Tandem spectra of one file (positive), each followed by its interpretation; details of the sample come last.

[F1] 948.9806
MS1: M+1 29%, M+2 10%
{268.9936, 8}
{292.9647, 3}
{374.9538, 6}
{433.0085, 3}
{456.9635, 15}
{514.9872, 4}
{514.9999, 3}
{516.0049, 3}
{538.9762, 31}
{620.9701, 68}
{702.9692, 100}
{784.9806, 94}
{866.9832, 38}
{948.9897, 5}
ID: Reads as salt cluster ion (C20H33O24Na11K+). (p = 0.79). RT 5.2 min.

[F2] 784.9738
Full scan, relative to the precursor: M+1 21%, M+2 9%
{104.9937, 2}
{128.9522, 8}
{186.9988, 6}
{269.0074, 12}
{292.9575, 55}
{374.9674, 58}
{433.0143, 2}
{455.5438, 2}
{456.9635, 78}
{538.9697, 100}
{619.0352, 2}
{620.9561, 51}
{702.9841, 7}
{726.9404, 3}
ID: Reads as salt cluster ion (C16H27O20Na9K+). This scan alone may not settle the call. (p = 0.76). RT 5.2 min.

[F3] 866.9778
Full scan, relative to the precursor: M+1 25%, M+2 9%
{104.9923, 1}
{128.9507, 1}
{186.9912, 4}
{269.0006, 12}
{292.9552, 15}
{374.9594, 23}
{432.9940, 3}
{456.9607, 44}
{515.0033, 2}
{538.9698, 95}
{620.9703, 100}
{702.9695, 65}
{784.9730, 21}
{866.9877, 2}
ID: Reads as salt cluster ion (C16H26N2O23Na11+). (p = 0.78). RT 5.3 min.

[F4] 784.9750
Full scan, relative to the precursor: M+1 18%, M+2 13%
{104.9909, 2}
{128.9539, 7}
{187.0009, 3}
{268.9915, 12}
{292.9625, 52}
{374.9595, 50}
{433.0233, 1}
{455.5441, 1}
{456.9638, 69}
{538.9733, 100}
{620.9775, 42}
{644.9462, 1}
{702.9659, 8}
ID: Reads as salt cluster ion (C16H27O20Na9K+). This scan alone may not settle the call. (p = 0.76). RT 5.3 min.

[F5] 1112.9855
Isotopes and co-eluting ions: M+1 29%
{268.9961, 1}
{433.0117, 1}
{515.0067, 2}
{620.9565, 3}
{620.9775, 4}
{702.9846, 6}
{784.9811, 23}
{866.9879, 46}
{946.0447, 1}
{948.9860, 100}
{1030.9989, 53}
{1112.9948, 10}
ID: Reads as salt cluster ion (C24H39O28Na13K+). (p = 0.78). RT 5.3 min.

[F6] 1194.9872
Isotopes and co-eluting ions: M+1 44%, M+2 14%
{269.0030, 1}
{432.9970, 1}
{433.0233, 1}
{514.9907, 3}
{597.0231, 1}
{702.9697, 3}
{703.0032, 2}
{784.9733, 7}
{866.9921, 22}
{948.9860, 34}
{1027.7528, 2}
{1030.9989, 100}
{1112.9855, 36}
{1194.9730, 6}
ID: Reads as salt cluster ion (C26H42O30Na14K+). This scan alone may not settle the call. (p = 0.77). RT 5.3 min.

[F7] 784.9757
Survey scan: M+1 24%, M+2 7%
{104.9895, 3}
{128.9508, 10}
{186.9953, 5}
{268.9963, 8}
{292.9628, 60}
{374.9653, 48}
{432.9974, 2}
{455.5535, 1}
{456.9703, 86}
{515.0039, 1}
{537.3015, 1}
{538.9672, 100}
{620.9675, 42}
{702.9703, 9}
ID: Reads as salt cluster ion (C16H27O20Na9K+). This scan alone may not settle the call. (p = 0.76). RT 5.3 min.

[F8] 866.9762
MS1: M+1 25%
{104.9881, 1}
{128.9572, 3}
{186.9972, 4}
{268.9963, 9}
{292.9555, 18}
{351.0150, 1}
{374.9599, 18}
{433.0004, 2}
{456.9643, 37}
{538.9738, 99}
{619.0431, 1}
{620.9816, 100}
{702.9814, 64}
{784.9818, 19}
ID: Reads as salt cluster ion (C18H28O20F3Na9K+). (p = 0.70). RT 5.3 min.

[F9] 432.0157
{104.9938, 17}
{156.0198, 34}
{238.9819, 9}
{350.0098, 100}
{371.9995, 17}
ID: Tentative formulas, best first: C14H14N3O9S2+ (100% of fragment height); C16H11NNaO12+ (100% of fragment height). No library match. RT 5.4 min.

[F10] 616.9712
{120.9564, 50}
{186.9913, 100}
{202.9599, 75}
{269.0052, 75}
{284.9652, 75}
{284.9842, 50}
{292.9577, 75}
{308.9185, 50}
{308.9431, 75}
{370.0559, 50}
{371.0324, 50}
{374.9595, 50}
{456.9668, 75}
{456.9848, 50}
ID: Likely inorganic or metal-containing ion. (p = 0.65). RT 5.4 min.

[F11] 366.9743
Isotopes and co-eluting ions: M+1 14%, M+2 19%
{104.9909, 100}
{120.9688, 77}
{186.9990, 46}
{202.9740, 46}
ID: Reads as salt cluster ion (C6H12O10PNa4+). (p = 0.93). RT 5.4 min.

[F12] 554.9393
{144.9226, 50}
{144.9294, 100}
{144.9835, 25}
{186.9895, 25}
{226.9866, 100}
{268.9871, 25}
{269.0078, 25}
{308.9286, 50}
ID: Likely inorganic or metal-containing ion. (p = 0.65). RT 5.4 min.

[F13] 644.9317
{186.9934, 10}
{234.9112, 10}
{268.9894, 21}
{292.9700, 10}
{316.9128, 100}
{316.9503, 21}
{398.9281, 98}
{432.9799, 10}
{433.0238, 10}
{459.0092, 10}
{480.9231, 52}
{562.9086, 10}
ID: Likely inorganic or metal-containing ion. (p = 0.65). RT 5.4 min.

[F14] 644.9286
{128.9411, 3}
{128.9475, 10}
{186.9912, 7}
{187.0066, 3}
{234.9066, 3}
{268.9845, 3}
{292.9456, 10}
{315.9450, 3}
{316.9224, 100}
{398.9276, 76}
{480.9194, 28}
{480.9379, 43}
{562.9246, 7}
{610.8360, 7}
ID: Likely inorganic or metal-containing ion. (p = 0.65). RT 5.4 min.

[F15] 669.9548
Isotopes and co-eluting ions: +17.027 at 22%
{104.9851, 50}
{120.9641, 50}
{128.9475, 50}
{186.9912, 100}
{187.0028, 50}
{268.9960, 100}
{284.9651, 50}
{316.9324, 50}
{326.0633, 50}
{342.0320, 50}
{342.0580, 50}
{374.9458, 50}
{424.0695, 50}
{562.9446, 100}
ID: Likely inorganic or metal-containing ion. (p = 0.65). RT 5.4 min.

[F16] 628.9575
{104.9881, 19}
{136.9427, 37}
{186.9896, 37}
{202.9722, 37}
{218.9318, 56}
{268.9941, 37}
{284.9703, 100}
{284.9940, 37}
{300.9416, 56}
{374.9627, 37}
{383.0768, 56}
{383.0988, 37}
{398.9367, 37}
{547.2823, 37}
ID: Likely inorganic or metal-containing ion. (p = 0.65). RT 5.4 min.

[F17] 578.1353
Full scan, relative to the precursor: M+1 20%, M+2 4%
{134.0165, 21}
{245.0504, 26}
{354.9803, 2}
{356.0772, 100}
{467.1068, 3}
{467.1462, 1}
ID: Tentative formulas, best first: C33H25NO7P+ (100% of fragment height). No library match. RT 5.5 min.

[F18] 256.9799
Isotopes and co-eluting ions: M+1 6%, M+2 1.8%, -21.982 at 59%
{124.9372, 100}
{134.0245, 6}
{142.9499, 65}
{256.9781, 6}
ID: Likely inorganic or metal-containing ion. (p = 0.80). RT 5.6 min.

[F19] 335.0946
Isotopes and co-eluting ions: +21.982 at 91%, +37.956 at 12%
{155.0277, 2}
{185.0458, 8} [C8H9O5+ (loss of C3H11NaO5)]
{203.0499, 8}
{317.0824, 14} [C11H18NaO9+ (loss of H2O)]
{335.0947, 100} [C11H20NaO10+ (precursor)]
ID: Ion formula probably C11H20NaO10+. (p = 0.68). RT 5.6 min.
Candidates for C11H20O10 [M+Na]+, with the chance of each: Galactose-beta-1,4-xylose, OCC1OC(OC2COC(O)C(O)C2O)C(O)C(O)C1O (0.11) | Arabino-galactose, OCC1OC(O)C(O)C(OC2OCC(O)C(O)C2O)C1O (0.03) | 2-O-b-Galactopyranosyl-xylose, OCC1OC(OC2C(O)OCC(O)C2O)C(O)C(O)C1O (0.03) | something else (0.83)

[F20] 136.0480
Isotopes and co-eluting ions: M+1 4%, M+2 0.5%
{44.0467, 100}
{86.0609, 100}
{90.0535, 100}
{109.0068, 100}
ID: Composition C4H7N3NaO+; not identified further. This ion alone may not settle the call. Much of the strong signal is not assigned to this ion. RT 5.6 min.

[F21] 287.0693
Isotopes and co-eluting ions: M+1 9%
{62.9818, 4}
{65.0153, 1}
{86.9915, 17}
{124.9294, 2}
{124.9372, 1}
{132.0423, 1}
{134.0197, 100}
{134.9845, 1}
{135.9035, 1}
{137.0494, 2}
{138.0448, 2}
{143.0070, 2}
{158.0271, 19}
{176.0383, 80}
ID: Mass differences fit C5H7NO3 to 158.0271. Tentative formulas, best first: C11H15N2O5S+ (74% of fragment height). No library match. RT 5.6 min.

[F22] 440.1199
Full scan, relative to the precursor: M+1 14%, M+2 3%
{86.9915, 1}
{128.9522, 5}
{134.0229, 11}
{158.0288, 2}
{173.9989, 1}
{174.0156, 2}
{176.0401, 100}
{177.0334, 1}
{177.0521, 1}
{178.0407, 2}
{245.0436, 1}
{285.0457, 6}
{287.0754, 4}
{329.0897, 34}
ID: Tentative formulas, best first: C14H29NNaO9P2+ (100% of fragment height). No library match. RT 5.6 min.

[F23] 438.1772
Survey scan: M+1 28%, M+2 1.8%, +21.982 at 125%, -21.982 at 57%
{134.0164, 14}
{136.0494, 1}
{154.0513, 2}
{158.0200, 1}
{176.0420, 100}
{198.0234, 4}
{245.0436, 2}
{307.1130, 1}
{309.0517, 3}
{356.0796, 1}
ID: Tentative formulas, best first: C20H29N3O6P+ (96% of fragment height). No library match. RT 5.6 min.

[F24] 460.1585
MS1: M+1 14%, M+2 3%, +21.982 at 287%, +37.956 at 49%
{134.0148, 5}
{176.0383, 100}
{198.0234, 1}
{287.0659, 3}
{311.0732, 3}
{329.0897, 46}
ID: No formula scored well. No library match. RT 5.6 min.

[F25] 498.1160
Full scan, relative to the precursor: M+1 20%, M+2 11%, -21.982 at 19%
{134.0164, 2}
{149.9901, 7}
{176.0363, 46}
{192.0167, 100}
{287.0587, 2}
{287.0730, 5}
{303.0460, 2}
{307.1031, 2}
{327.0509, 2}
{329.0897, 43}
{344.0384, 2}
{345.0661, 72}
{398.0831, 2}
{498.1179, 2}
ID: Tentative formulas, best first: C20H24N3O10S+ (100% of fragment height). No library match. RT 5.6 min.

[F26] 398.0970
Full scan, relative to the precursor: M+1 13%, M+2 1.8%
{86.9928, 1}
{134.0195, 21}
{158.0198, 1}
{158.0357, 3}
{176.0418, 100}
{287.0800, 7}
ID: Tentative formulas, best first: C19H16N3O7+ (95% of fragment height). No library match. RT 5.6 min.

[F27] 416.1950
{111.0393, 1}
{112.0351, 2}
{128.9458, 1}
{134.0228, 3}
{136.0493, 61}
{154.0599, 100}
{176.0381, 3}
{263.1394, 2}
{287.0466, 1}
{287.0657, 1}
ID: Tentative formulas, best first: C25H26N3O3+ (84% of fragment height). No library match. RT 5.6 min.

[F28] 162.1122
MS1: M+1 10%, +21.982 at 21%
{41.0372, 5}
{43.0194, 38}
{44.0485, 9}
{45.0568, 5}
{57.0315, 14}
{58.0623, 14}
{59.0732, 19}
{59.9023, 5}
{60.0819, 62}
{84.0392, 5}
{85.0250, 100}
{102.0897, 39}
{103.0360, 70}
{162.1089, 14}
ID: Composition C7H16NO3+; not identified further. This ion alone may not settle the call. Much of the strong signal is not assigned to this ion. RT 5.6 min.

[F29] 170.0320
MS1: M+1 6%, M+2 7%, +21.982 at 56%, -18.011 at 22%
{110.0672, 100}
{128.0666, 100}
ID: Composition C4H9KN3O2+; not identified further. This ion alone may not settle the call. RT 5.6 min.

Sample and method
Organism or sample type: Homo sapiens
Acquired on: ABI Sciex 6600 TripleTOF
Material: Cultured cells
Strain: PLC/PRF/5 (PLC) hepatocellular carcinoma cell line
Genotype: circLARP2 knockout
This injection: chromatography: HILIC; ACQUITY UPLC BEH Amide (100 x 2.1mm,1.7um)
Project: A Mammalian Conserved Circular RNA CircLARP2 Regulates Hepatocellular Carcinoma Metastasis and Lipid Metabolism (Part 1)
